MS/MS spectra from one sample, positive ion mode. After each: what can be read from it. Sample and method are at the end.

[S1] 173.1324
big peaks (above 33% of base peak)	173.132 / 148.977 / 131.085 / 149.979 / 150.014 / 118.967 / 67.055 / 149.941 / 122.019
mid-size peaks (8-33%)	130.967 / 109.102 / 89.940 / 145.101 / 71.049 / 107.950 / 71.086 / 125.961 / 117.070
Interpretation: Composition C13H17+; not identified further. A better scan would help confirm this. Some main peaks are unassigned, so the spectrum may be mixed. RT = 5.9 min

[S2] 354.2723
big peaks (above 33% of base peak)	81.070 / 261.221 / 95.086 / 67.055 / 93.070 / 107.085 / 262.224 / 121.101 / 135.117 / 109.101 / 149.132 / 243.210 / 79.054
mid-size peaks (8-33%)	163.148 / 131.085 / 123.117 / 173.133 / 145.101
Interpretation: A weak lead: MG 18:3, C21H36O4, [M+H]+. The selected precursor is its M+1 isotope peak. Confidence 0.57. RT = 6.0 min

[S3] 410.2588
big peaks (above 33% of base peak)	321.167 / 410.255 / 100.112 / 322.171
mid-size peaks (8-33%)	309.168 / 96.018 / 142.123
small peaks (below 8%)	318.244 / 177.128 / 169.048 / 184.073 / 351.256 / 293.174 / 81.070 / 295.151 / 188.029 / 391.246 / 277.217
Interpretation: Tentative composition C21H38NaO6+. The selected precursor is its M+1 isotope peak. Confidence 0.65. RT = 6.0 min

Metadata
Organism: Mus musculus
Instrument: Q Exactive
Preparation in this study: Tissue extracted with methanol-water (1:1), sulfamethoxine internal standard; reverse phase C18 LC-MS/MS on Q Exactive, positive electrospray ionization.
Sample metadata: sex: female; method: C18 reverse phase, positive ESI, Q Exactive; extract: methanol-water (1:1)
Study: ABX 3D Mouse Plates 17-21
